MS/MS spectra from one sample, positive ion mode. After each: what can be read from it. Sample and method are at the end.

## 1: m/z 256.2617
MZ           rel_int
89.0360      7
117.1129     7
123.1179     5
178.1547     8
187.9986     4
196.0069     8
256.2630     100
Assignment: Best ion formula, uncertain: C16H34NO+. This scan alone may not settle the call. Retention time: 7.0 min.

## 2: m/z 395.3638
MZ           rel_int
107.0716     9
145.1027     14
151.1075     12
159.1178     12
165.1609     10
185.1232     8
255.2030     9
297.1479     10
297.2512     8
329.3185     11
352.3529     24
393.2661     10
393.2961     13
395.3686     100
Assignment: Best ion formula, uncertain: C29H47+. This scan alone may not settle the call. Retention time: 7.1 min.

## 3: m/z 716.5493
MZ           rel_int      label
117.0914     9            C6H13O2+
125.0575     8
133.0863     27           C6H13O3+
175.1339     8            C9H19O3+
177.1135     24           C11H15NO+•
178.1190     12
194.1195     8
219.1014     8            C13H15O3+
353.2565     10           C20H35NO4+•
373.3268     7
377.1998     9
699.5164     10
700.5454     12
716.5513     100          C36H78NO12+ (precursor)
Assignment: Best ion formula, uncertain: C36H78NO12+. Estimated probability 0.58. Retention time: 7.1 min.

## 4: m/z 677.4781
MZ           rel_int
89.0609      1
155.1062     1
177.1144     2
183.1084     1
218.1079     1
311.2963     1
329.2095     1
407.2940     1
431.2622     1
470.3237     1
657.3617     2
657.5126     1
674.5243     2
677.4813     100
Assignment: Best ion formula, uncertain: C34H70NaO11+. Another ion of the same compound would help confirm this. Retention time: 7.2 min.

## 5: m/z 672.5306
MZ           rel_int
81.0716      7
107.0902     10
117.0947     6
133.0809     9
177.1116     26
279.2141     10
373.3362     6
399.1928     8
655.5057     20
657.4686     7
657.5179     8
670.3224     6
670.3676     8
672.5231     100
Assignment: Best ion formula, uncertain: C34H74NO11+. This scan alone may not settle the call. Retention time: 7.2 min.

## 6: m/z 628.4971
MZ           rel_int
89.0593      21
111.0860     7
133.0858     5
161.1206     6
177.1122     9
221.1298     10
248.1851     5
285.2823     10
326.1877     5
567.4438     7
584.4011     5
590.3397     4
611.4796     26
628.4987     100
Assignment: Best ion formula, uncertain: C32H70NO10+. Retention time: 7.2 min.

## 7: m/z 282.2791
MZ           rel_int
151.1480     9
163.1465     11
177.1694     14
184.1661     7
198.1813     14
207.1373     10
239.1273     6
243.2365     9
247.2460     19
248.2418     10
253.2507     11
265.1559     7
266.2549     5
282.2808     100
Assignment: Best ion formula, uncertain: C18H36NO+. Retention time: 7.2 min.

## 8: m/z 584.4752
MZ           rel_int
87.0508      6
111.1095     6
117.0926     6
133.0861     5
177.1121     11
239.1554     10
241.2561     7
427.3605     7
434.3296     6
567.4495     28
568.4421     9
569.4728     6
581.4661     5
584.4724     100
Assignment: Best ion formula, uncertain: C30H66NO9+. This scan alone may not settle the call. Retention time: 7.2 min.

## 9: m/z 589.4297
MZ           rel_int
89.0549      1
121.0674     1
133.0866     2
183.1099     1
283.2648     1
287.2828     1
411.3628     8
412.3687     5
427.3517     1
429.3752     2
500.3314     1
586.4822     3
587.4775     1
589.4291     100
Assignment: Best ion formula, uncertain: C30H62NaO9+. Another ion of the same compound would help confirm this. Retention time: 7.2 min.

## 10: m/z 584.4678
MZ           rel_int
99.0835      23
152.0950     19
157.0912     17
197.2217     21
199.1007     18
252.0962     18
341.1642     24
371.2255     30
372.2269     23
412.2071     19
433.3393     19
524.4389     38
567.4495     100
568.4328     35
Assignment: Best ion formula, uncertain: C30H66NO9+. This scan alone may not settle the call. Retention time: 7.2 min.

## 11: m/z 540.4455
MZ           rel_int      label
87.0475      7
89.0621      11
121.1031     7
133.0910     25
177.1166     27
283.1730     9            C12H27O7+
285.2774     8            C18H37O2+
327.2041     11
329.3093     8
523.4180     94           C28H59O8+ (loss of NH3)
524.4232     14
524.4569     9
525.4269     9
540.4472     100          C28H62NO8+ (precursor)
Assignment: C28H62NO8+; most likely C28H58O8 as [M+NH4]+. No structure assigned. This scan alone may not settle the call. Estimated probability 0.70. Retention time: 7.2 min.
Chance of each structure for C28H58O8 [M+NH4]+: CCCCCCCCCCCCCCOCCOCCOCCOCCOCCOCCOCCO, p=24% | none of these, p=76%

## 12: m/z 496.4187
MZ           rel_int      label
89.0615      13
101.0604     7            C5H9O2+
111.1236     7
113.1313     7            C8H17+
136.1186     8
155.1765     16
177.1138     9
283.1735     23           C12H27O7+
284.1731     8
443.2697     8
479.3936     100          C26H55O7+ (loss of NH3)
480.3929     34
481.4194     9
496.4171     62           C26H58NO7+ (precursor)
Assignment: Best ion formula, uncertain: C26H58NO7+. Another ion of the same compound would help confirm this. Estimated probability 0.58. Retention time: 7.3 min.

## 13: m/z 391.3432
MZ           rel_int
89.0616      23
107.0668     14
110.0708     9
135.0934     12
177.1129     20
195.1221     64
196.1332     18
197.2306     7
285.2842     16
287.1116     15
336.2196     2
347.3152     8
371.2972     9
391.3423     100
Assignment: Best ion formula, uncertain: C22H47O5+. Retention time: 7.3 min.

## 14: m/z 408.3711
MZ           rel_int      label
91.0513      5
117.0893     11
133.0871     8
141.1652     8
151.0931     6
172.9922     7
195.0618     6
195.1296     29
286.2829     8
347.3228     6
362.3295     5
391.3409     100          C22H47O5+ (loss of NH3)
392.3470     33
393.2630     8
Assignment: C22H50NO5+; most likely C22H46O5 as [M+NH4]+. No structure assigned. This scan alone may not settle the call. Estimated probability 0.73. Retention time: 7.3 min.
Chance of each structure for C22H46O5 [M+NH4]+: 2-[2-[2-(2-tetradecoxyethoxy)ethoxy]ethoxy]ethanol, CCCCCCCCCCCCCCOCCOCCOCCOCCO, p=33% | none of these, p=67%

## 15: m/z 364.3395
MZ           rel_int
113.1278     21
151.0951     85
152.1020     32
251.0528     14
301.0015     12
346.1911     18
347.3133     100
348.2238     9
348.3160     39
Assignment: Best ion formula, uncertain: C20H46NO4+. This scan alone may not settle the call. Retention time: 7.3 min.

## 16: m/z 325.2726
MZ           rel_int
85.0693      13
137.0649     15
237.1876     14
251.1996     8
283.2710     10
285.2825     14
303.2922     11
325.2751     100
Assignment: Best ion formula, uncertain: C20H37O3+. This scan alone may not settle the call. Retention time: 7.3 min.

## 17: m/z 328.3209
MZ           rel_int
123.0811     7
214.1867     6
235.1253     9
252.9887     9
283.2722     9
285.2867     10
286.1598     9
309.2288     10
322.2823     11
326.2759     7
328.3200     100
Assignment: Best ion formula, uncertain: C20H42NO2+. Retention time: 7.4 min.

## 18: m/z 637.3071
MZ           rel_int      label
89.0587      2
227.0510     3
239.0422     4
295.1151     2
337.0221     20
338.0240     3
393.0886     13           C15H23O8P2+
394.0794     2
525.1835     11           C25H35O8P2+
581.2396     36           C29H43O8P2+ (loss of C4H8)
582.2460     15           C29H44O8P2+•
583.2525     3
584.2516     2
637.3032     100          C33H51O8P2+ (precursor)
Assignment: Best ion formula, uncertain: C33H51O8P2+. Estimated probability 0.58. Retention time: 7.4 min.
Chance of each structure for C33H50O8P2 [M+H]+: CC(C)(C)c1ccc(OP2(=O)OCC3(CO2)COP(=O)(Oc2ccc(C(C)(C)C)cc2C(C)(C)C)OC3)c(C(C)(C)C)c1, p=47% | none of these, p=53%

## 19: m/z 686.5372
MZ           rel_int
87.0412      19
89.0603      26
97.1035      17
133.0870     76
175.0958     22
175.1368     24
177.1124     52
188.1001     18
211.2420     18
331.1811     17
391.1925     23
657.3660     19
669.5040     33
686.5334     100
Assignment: By mass alone: 89.0603 C4H9O2+. Often a marker: 89.0603 (polyethylene glycol unit); isomers are possible. No confident formula. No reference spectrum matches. Retention time: 7.5 min.

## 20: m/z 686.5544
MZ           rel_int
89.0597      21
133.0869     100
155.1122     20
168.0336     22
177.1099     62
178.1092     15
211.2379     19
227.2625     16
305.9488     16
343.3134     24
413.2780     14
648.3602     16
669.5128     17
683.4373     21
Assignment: By mass alone: 89.0597 C4H9O2+. Often a marker: 89.0597 (polyethylene glycol unit); isomers are possible. No confident formula. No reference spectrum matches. Retention time: 7.5 min.

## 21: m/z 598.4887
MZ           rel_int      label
87.0415      6
89.0583      6
113.1316     5            C8H17+
117.0943     5
133.0857     12
140.0628     6            C11H8+•
177.1155     14           C11H15NO+•
178.1186     5
251.1653     5            C15H23O3+
267.1788     8            C12H27O6+
291.2333     6            C19H31O2+
469.3487     10
581.4600     36           C31H65O9+ (loss of NH3)
598.4902     100          C31H68NO9+ (precursor)
Assignment: Best ion formula, uncertain: C31H68NO9+. This scan alone may not settle the call. Estimated probability 0.70. Retention time: 7.5 min.

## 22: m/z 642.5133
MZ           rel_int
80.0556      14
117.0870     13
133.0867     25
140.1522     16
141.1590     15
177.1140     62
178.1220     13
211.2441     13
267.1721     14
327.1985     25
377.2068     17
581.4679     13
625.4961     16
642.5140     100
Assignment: Best ion formula, uncertain: C33H72NO10+. Retention time: 7.5 min.

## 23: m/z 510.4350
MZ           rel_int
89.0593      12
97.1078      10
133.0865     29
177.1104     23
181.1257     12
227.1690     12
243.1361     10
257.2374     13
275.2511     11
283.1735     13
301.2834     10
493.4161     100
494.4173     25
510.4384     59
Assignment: Best ion formula, uncertain: C27H60NO7+. Another ion of the same compound would help confirm this. Retention time: 7.5 min.

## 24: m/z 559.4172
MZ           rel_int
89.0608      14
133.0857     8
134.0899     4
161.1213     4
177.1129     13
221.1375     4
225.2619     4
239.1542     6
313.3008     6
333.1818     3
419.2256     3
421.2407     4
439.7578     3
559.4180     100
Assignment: The ion is C29H60NaO8+. Another ion of the same compound would help confirm this. Retention time: 7.5 min.

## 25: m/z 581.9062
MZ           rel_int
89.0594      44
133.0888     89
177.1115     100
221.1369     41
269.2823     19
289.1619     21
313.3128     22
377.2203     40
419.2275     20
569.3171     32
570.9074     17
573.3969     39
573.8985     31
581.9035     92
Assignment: By mass alone: 89.0594 C4H9O2+. Often a marker: 89.0594 (polyethylene glycol unit); isomers are possible. No confident formula. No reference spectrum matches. Retention time: 7.6 min.

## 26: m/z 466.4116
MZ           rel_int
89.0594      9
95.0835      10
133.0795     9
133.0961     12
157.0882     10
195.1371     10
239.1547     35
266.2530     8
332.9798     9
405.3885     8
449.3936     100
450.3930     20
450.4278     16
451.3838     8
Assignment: Best ion formula, uncertain: C25H56NO6+. This scan alone may not settle the call. Some main peaks are unassigned, so the spectrum may be mixed. Retention time: 7.6 min.

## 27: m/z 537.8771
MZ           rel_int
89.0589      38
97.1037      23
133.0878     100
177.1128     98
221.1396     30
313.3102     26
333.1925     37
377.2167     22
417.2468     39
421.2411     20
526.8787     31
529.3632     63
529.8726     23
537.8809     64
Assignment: By mass alone: 89.0589 C4H9O2+. Often a marker: 89.0589 (polyethylene glycol unit); isomers are possible. No confident formula. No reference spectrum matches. Retention time: 7.6 min.

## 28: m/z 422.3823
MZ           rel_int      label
89.0585      12
133.0831     6
195.1317     14
281.1313     9
294.2136     6
299.2869     10
321.1708     6
375.3357     7
385.2348     8
405.3032     10
405.3594     100          C23H49O5+ (loss of NH3)
406.3625     34
407.3527     11
422.3785     15           C23H52NO5+ (precursor)
Assignment: C23H52NO5+; most likely C23H48O5 as [M+NH4]+. No structure assigned. This scan alone may not settle the call. Estimated probability 0.70. Retention time: 7.6 min.
Chance of each structure for C23H48O5 [M+NH4]+: 2-[2-[2-(2-pentadecoxyethoxy)ethoxy]ethoxy]ethanol, CCCCCCCCCCCCCCCOCCOCCOCCOCCO, p=24% | none of these, p=76%

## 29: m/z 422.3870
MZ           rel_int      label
125.1350     8
133.0870     16
171.1407     18
177.1156     9
195.1215     30           C8H19O5+
241.1641     11
295.1629     5
315.0771     9
361.3290     6            C21H45O4+ (loss of C2H7NO)
380.3921     6
405.3541     100          C23H49O5+ (loss of NH3)
406.3704     35
408.8957     4
422.3843     15           C23H52NO5+ (precursor)
Assignment: Best ion formula, uncertain: C23H52NO5+. This scan alone may not settle the call. Estimated probability 0.70. Retention time: 7.6 min.
Chance of each structure for C23H48O5 [M+NH4]+: 2-[2-[2-(2-pentadecoxyethoxy)ethoxy]ethoxy]ethanol, CCCCCCCCCCCCCCCOCCOCCOCCOCCO, p=24% | none of these, p=76%

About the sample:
Source: Homo sapiens
MS platform: maXis
Preparation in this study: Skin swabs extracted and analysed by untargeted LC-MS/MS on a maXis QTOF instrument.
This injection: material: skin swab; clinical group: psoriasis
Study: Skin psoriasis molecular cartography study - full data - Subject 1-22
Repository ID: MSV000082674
